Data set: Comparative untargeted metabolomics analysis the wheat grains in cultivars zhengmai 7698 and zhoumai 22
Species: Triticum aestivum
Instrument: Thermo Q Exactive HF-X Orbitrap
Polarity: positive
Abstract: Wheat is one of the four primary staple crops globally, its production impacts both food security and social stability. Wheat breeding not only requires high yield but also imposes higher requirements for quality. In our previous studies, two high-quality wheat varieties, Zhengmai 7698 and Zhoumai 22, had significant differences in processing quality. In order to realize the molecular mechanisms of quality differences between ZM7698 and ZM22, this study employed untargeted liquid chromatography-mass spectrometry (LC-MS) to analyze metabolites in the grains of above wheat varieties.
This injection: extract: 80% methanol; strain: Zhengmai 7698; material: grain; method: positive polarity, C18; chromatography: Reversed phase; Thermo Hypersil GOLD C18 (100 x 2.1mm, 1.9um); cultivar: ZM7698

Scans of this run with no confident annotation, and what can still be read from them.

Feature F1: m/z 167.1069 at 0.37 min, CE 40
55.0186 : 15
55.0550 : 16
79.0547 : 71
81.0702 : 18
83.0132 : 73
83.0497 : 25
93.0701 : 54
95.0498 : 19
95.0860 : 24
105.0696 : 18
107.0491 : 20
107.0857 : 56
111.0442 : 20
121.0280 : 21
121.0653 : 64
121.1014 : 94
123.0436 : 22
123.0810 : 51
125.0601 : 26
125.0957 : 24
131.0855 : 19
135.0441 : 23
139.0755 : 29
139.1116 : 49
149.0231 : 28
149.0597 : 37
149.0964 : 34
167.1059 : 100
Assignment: Ion C10H15O2+, likely [M+H]+ of C10H14O2; structure open. The spectrum may be mixed.
Fragment ions: 55.0186 C3H3O+; 55.0550 C4H7+; 79.0547 C6H7+; 81.0702 C6H9+; 83.0132 C4H3O2+; 83.0497 C5H7O+; 93.0701 C7H9+; 95.0498 C6H7O+; 95.0860 C7H11+; 105.0696 C8H9+; 107.0491 C7H7O+; 107.0857 C8H11+; 111.0442 C6H7O2+; 121.0653 C8H9O+; 121.1014 C9H13+; 123.0436 C7H7O2+; 123.0810 C8H11O+; 125.0601 C7H9O2+; 125.0957 C8H13O+; 131.0855 C10H11+; 139.0755 C8H11O2+; 139.1116 C9H15O+; 149.0964 C10H13O+; 167.1059 C10H15O2+ precursor

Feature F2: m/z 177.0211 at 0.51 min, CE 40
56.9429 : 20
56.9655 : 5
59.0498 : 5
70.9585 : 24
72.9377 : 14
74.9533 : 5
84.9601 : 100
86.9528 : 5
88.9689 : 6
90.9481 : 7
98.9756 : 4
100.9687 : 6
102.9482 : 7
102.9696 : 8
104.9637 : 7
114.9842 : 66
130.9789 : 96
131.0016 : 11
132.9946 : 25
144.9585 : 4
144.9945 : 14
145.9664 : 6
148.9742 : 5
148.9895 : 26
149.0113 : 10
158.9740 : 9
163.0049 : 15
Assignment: Likely inorganic or metal-containing ion. The spectrum may be mixed.

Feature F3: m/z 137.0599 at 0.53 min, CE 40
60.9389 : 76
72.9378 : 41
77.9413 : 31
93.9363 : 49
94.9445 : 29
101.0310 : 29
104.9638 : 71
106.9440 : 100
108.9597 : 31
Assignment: The ion is C8H9O2+. This ion alone may not settle the call. Some main peaks are unassigned, so the spectrum may be mixed. The spectrum may be mixed.

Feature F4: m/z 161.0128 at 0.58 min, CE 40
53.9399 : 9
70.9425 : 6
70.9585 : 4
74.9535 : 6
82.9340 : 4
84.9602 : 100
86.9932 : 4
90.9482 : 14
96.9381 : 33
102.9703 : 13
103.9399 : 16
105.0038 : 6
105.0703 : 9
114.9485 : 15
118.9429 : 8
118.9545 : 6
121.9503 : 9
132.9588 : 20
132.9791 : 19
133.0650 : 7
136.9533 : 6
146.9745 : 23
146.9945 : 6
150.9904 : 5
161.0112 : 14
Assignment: Likely inorganic or metal-containing ion. The spectrum may be mixed.

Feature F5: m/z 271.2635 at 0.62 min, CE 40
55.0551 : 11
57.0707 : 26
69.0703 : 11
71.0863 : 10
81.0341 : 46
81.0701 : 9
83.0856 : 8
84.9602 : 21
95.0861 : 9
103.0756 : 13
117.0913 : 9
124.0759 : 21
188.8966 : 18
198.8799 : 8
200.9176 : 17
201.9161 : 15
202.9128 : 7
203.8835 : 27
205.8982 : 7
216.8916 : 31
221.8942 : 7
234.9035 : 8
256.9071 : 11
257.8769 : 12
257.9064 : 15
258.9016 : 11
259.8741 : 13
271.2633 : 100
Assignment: Ion C17H35O2+, likely [M+H]+ of C17H34O2; structure open. The spectrum may be mixed.

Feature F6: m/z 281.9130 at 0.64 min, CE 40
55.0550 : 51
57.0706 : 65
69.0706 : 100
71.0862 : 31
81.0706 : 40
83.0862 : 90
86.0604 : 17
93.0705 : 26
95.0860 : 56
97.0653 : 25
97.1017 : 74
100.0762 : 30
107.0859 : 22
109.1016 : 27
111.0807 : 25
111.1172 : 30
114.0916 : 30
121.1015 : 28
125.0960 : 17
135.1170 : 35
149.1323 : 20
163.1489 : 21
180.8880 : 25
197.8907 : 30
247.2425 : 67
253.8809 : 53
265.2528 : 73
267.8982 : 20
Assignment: By mass alone: 81.0706 C6H9+, 71.0862 C5H11+, 69.0706 C5H9+, 57.0706 C4H9+, 55.0550 C4H7+. The spectrum may be mixed.

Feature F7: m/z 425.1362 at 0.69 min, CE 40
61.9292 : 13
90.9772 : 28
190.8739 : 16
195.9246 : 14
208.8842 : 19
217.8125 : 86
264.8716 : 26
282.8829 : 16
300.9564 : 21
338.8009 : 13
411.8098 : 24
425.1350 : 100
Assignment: Tentative composition C22H26KO6+. This ion alone may not settle the call. Some main peaks are unassigned, so the spectrum may be mixed.

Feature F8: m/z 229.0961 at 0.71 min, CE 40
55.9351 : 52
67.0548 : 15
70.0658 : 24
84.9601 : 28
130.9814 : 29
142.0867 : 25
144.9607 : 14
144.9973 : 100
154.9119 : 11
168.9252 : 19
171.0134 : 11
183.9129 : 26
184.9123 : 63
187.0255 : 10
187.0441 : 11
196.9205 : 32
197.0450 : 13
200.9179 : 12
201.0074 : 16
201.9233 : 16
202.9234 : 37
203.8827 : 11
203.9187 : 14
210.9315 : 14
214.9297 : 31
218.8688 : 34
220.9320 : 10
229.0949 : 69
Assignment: By mass alone: 70.0658 C4H8N+, 67.0548 C5H7+. Often a marker: 70.0658 (proline immonium); isomers are possible. The spectrum may be mixed.

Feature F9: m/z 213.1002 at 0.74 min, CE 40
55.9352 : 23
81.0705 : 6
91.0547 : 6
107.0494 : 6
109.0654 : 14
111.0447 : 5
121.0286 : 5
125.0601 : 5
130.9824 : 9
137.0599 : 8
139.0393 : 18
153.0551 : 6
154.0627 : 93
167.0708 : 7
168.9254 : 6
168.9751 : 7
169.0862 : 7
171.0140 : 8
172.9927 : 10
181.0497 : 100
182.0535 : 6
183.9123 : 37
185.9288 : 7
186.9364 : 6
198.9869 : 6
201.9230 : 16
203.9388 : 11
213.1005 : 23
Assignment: By mass alone: 153.0551 C8H9O3+, 139.0393 C7H7O3+, 109.0654 C7H9O+, 107.0494 C7H7O+, 91.0547 C7H7+, 81.0705 C6H9+. The spectrum may be mixed.

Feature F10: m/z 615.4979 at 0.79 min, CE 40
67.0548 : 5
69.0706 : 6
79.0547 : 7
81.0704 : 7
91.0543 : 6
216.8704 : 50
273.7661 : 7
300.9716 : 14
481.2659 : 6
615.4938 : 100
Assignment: By mass alone: 91.0543 C7H7+, 81.0704 C6H9+, 79.0547 C6H7+, 69.0706 C5H9+, 67.0548 C5H7+.

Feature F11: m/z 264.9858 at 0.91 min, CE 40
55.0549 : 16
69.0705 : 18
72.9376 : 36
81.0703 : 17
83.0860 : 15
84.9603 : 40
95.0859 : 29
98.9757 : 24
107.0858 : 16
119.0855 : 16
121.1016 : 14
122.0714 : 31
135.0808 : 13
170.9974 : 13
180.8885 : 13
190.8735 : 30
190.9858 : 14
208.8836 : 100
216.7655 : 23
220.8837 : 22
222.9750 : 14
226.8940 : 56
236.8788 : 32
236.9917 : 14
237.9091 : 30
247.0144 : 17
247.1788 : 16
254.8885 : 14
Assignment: By mass alone: 55.0549 C4H7+. The spectrum may be mixed.

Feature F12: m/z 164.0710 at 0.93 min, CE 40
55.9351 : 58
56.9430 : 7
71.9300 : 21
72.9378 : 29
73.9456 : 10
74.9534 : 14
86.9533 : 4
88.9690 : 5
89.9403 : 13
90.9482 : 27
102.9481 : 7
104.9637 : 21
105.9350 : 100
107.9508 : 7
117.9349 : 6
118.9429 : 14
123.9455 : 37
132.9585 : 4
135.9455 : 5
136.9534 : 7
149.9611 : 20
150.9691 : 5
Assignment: Tentative composition C9H10NO2+. May be an in-source fragment. Some main peaks are unassigned, so the spectrum may be mixed. The spectrum may be mixed.

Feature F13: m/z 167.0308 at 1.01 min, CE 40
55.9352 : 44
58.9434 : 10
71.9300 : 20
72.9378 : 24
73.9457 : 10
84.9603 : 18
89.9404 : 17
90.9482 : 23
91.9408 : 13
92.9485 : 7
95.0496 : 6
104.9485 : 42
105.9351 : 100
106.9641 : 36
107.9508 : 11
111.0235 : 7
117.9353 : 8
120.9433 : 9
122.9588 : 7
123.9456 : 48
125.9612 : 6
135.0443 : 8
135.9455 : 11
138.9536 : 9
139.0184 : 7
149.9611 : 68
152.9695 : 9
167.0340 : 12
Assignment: Likely inorganic or metal-containing ion. The spectrum may be mixed.

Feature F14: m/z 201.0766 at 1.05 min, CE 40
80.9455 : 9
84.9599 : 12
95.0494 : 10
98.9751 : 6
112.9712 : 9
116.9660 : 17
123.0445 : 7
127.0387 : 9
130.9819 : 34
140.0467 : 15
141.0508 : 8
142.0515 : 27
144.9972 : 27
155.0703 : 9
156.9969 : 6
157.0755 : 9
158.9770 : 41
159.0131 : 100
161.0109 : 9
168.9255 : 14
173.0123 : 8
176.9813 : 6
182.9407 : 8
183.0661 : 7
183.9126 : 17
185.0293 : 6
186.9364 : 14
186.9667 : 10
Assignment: Tentative composition C9H13O5+. This ion alone may not settle the call. Some main peaks are unassigned, so the spectrum may be mixed. The spectrum may be mixed.

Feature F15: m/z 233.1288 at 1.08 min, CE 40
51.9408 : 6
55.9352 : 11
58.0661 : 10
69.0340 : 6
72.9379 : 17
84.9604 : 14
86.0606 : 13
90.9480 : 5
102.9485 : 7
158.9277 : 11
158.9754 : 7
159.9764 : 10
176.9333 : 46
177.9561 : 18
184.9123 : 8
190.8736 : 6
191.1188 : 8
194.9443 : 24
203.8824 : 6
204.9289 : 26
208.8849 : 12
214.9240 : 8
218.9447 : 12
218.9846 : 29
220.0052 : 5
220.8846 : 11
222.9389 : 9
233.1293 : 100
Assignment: By mass alone: 86.0606 C4H8NO+, 69.0340 C4H5O+. The spectrum may be mixed.

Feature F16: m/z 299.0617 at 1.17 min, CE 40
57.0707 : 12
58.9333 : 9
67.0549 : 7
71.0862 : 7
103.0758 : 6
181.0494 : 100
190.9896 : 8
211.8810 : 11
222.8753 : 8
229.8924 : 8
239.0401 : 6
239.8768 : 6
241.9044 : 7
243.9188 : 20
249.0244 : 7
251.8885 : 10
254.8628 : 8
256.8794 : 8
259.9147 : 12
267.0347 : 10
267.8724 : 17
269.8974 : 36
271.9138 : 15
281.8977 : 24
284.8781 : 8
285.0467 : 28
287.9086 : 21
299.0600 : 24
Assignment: By mass alone: 71.0862 C5H11+, 67.0549 C5H7+, 57.0707 C4H9+.

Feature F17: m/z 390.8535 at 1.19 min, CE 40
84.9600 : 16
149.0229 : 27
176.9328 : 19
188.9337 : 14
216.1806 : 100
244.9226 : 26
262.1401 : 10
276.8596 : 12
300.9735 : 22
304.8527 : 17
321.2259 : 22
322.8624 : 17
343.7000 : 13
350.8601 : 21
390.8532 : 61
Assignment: Likely inorganic or metal-containing ion.

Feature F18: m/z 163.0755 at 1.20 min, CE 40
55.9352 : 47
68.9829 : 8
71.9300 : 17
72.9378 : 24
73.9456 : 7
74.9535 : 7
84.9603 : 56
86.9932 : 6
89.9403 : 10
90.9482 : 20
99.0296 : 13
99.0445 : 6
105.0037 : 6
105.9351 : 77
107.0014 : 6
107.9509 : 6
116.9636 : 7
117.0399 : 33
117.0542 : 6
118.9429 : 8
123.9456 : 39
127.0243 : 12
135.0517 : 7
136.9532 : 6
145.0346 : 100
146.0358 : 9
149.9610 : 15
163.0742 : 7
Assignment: Tentative composition C10H11O2+. This spectrum alone may not be enough to confirm it. Some main peaks are unassigned, so the spectrum may be mixed. The spectrum may be mixed.

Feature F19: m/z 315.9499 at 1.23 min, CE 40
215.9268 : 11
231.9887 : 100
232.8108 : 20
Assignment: Ranked ion formulas (unconfirmed): C11H7ClNO4S2+ 0.17.
